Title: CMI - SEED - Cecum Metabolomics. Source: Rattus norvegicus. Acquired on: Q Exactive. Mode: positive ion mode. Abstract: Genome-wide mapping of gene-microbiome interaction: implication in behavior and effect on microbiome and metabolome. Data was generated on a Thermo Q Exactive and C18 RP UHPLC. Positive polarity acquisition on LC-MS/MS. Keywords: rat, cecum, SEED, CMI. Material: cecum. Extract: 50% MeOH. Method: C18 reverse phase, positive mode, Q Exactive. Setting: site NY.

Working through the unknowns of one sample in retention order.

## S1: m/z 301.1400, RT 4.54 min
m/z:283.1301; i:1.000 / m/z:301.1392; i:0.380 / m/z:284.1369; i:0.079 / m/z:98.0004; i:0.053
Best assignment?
Mass differences fit H2O to 283.1301. Tentative composition C16H22NaO4+. Confidence 0.54.

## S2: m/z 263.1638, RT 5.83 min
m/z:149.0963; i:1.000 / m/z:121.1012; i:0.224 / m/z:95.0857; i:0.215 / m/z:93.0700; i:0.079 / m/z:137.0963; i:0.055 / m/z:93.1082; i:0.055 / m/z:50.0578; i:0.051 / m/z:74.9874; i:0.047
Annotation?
Likely formula C16H22O3 ([M+H]+, ion C16H23O3+). Confidence 0.77.
Structure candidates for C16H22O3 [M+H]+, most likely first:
  Cc1cc(C)c2c(c1C)OC(C)(CCC(=O)O)CC2 (in silico) 6%
  CC(=CCc1c(O)cc(C)c(C)c1C)CCC(=O)O 5%
  something else 89%

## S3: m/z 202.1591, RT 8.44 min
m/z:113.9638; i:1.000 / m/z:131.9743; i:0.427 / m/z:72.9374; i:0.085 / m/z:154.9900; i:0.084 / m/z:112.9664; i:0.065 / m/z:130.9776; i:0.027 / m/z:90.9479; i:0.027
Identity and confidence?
Likely inorganic or metal-containing ion. Confidence 0.80.

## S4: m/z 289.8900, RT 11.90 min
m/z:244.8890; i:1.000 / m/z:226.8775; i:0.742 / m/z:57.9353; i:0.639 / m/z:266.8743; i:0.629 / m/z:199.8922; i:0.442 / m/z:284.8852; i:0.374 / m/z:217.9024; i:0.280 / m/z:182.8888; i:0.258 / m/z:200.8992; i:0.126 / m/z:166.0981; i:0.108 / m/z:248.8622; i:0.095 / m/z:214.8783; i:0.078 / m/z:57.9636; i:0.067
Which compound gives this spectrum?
Likely inorganic or metal-containing ion. Confidence 0.80.
